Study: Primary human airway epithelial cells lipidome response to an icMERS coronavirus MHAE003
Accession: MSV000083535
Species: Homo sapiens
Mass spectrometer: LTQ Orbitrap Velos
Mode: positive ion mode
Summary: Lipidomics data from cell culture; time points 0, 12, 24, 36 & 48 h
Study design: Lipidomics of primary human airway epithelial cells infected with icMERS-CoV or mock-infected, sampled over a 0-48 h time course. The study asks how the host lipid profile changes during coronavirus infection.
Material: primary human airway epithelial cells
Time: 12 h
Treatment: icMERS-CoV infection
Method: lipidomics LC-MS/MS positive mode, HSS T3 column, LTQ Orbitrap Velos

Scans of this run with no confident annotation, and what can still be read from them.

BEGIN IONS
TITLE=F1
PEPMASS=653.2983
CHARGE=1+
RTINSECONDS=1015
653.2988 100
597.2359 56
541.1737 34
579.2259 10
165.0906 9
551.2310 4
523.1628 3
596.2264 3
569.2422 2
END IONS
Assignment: Candidate ion formulas, none certain: C29H49O16+, score 0.86. Top candidate: [M+H]+ of C29H48O16. Under C29H49O16+: peaks explained: 597.2359 C25H41O16+, 579.2259 C25H39O15+, 569.2422 C24H41O15+, 551.2310 C24H39O14+, 541.1737 C21H33O16+, 523.1628 C21H31O15+, 165.0906 C10H13O2+. Neutral losses: C4H8 to 597.2359.

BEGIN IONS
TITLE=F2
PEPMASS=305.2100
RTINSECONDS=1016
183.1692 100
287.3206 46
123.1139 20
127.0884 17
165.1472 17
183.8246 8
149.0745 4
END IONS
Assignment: Composition C19H29O3+; not identified further. This scan alone may not settle the call. Some main peaks are unassigned, so the spectrum may be mixed.

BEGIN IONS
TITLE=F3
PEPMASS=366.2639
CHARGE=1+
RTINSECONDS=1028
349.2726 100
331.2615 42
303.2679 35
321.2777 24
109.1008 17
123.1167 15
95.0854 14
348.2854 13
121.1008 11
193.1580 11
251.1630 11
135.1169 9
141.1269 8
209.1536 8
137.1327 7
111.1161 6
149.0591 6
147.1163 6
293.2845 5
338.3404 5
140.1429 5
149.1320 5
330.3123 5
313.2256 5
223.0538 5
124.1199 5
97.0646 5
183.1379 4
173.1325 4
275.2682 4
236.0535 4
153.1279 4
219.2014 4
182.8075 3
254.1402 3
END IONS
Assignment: Ion formula probably C21H36NO4+. This scan alone may not settle the call.

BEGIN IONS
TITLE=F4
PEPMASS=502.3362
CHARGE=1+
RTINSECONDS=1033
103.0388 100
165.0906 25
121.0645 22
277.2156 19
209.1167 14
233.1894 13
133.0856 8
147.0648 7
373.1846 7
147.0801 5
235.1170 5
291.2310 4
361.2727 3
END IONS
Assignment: Tentatively CC(C)(C)CC(C)(C)c1ccc(OCCOCCOCCOCCOCCOCC(=O)O)cc1 (C26H44O8, [M+NH4]+). Class: Benzene and substituted derivatives.
Structure candidates for C26H44O8 [M+NH4]+, most likely first: CC(C)(C)CC(C)(C)c1ccc(OCCOCCOCCOCCOCCOCC(=O)O)cc1 (0.68) | CCCCCC(C)(C)c1ccc(OCCOCCOCCOCCOCCOCC(=O)O)cc1 (0.05) | CCCCCCCCc1ccc(OCCOCCOCCOCCOCCOCC(=O)O)cc1 (0.04) | not listed (0.23)
Peaks: 103.0388 = C4H7O3+ | 121.0645 = C8H9O+ | 133.0856 = C6H13O3+ | 147.0648 = C6H11O4+ | 147.0801 = C10H11O+ | 165.0906 = C10H13O2+ | 209.1167 = C12H17O3+ | 233.1894 = C16H25O+ | 235.1170 = C10H19O6+ | 277.2156 = C18H29O2+ | 373.1846 = C18H29O8+

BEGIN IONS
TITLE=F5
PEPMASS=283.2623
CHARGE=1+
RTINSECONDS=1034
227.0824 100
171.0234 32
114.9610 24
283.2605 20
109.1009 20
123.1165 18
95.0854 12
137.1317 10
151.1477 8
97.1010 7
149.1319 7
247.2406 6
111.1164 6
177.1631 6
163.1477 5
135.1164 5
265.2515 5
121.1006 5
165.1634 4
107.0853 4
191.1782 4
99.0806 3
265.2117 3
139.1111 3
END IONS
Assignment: Likely formula C18H34O2 ([M+H]+, ion C18H35O2+).

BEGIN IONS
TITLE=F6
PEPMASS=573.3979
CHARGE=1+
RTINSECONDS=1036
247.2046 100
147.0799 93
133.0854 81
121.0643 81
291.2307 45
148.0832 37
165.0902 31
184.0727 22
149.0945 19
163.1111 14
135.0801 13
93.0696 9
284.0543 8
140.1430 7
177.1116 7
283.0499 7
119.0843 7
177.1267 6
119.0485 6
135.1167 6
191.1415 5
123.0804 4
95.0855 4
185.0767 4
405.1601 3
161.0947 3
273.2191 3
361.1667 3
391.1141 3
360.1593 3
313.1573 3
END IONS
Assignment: Tentatively CCCCCCCCCc1ccc(OCCOCCOCCOCCOCCOCCOCCOCCO)cc1 (C31H56O9, [M+H]+).
Structure candidates for C31H56O9 [M+H]+, most likely first: CCCCCCCCCc1ccc(OCCOCCOCCOCCOCCOCCOCCOCCO)cc1 (0.51) | CCCCCCC(C)(C)c1ccc(OCCOCCOCCOCCOCCOCCOCCOCCO)cc1 (0.03) | CCC(C)CCC(CC)c1ccc(OCCOCCOCCOCCOCCOCCOCCOCCO)cc1 (0.03) | not listed (0.43)
Peaks: 93.0696 = C7H9+ | 119.0485 = C8H7O+ | 119.0843 = C9H11+ | 121.0643 = C8H9O+ | 135.0801 = C9H11O+ | 135.1167 = C10H15+ | 147.0799 = C10H11O+ | 163.1111 = C11H15O+ | 165.0902 = C10H13O2+ | 177.1267 = C12H17O+ | 184.0727 = C9H12O4+• | 191.1415 = C13H19O+ | 247.2046 = C17H27O+ | 291.2307 = C19H31O2+

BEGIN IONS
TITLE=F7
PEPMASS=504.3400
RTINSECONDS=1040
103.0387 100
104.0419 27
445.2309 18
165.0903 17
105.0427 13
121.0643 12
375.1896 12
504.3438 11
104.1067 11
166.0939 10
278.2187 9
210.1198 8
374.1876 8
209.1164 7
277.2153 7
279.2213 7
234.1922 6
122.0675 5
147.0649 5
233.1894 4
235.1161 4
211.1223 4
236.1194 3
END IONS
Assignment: By mass alone: 104.1067 C5H14NO+, 103.0387 C4H7O3+.

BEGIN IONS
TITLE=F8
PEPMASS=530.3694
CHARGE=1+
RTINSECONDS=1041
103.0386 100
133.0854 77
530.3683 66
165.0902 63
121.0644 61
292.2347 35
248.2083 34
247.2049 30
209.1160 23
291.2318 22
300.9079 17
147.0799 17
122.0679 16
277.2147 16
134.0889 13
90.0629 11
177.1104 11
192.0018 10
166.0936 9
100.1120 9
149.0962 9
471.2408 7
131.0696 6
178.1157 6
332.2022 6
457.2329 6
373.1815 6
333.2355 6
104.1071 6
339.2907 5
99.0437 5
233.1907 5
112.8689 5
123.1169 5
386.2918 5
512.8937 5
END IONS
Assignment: Ion formula probably C28H52NO8+.
Peaks: 99.0437 = C5H7O2+ | 103.0386 = C4H7O3+ | 121.0644 = C8H9O+ | 123.1169 = C9H15+ | 131.0696 = C6H11O3+ | 147.0799 = C10H11O+ | 149.0962 = C10H13O+ | 165.0902 = C10H13O2+ | 209.1160 = C12H17O3+ | 233.1907 = C16H25O+ | 247.2049 = C17H27O+ | 277.2147 = C18H29O2+ | 291.2318 = C19H31O2+ | 339.2907 = C21H39O3+ | 530.3683 = C28H52NO8+ precursor

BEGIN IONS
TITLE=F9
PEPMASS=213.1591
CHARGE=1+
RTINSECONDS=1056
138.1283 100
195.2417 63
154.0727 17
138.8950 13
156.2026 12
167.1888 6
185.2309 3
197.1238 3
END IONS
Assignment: Likely formula C11H20N2O2 ([M+H]+, ion C11H21N2O2+).

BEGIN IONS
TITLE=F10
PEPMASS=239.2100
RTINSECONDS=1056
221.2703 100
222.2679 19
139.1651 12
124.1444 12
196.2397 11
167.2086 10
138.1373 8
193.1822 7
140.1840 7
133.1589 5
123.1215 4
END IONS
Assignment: Composition C14H27N2O+; not identified further. This scan alone may not settle the call. Some main peaks are unassigned, so the spectrum may be mixed.

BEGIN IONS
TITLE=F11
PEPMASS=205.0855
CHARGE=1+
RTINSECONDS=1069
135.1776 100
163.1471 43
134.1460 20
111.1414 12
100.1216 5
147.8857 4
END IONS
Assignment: Ion formula probably C12H13O3+. This scan alone may not settle the call. Some main peaks are unassigned, so the spectrum may be mixed.

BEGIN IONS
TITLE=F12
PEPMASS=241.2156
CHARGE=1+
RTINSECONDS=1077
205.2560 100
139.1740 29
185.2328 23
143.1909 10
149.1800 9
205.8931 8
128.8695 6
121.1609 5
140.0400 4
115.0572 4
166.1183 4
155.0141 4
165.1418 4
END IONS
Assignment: Ion formula probably C15H29O2+. Some main peaks are unassigned, so the spectrum may be mixed.

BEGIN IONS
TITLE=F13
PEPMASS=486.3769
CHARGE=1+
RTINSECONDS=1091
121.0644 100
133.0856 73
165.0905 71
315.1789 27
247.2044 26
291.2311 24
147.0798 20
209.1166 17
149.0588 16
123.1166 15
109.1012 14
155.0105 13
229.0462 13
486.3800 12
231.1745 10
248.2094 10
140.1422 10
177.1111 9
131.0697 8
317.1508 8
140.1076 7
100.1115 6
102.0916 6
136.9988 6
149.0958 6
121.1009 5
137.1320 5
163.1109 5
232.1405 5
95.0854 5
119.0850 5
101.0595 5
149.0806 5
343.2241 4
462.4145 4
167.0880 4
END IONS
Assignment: Likely formula C27H48O6 ([M+NH4]+, ion C27H52NO6+).
Peaks: 95.0854 = C7H11+ | 101.0595 = C5H9O2+ | 109.1012 = C8H13+ | 119.0850 = C9H11+ | 121.0644 = C8H9O+ | 121.1009 = C9H13+ | 123.1166 = C9H15+ | 131.0697 = C6H11O3+ | 137.1320 = C10H17+ | 147.0798 = C10H11O+ | 149.0588 = C9H9O2+ | 149.0806 = C6H13O4+ | 149.0958 = C10H13O+ | 163.1109 = C11H15O+ | 165.0905 = C10H13O2+ | 209.1166 = C12H17O3+ | 231.1745 = C16H23O+ | 247.2044 = C17H27O+ | 315.1789 = C16H27O6+ | 486.3800 = C27H52NO6+ precursor

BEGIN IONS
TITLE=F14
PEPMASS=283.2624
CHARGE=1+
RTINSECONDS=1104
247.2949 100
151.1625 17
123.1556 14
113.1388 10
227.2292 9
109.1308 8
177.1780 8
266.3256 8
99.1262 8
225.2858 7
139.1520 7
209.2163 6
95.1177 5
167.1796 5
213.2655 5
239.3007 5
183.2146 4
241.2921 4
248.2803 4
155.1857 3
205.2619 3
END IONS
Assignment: Ion formula probably C18H35O2+. Some main peaks are unassigned, so the spectrum may be mixed.

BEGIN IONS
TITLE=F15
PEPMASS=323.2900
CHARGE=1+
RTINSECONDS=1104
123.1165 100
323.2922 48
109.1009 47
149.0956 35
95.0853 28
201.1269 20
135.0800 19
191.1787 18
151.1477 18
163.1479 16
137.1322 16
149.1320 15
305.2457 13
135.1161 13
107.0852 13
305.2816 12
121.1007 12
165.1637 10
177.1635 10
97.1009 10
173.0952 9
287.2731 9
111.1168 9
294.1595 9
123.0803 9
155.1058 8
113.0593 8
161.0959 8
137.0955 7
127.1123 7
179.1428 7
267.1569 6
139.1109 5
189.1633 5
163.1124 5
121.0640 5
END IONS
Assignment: By mass alone: 123.1165 C9H15+, 121.1007 C9H13+, 111.1168 C8H15+, 109.1009 C8H13+, 107.0852 C8H11+, 97.1009 C7H13+, 95.0853 C7H11+.

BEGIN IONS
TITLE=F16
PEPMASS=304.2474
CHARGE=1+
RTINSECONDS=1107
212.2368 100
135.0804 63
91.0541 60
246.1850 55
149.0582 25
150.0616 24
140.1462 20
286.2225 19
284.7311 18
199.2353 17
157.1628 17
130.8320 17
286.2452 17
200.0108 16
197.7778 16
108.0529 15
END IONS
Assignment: Candidate ion formulas, none certain: C16H34NO4+, score 0.08. By mass alone: 91.0541 C7H7+.
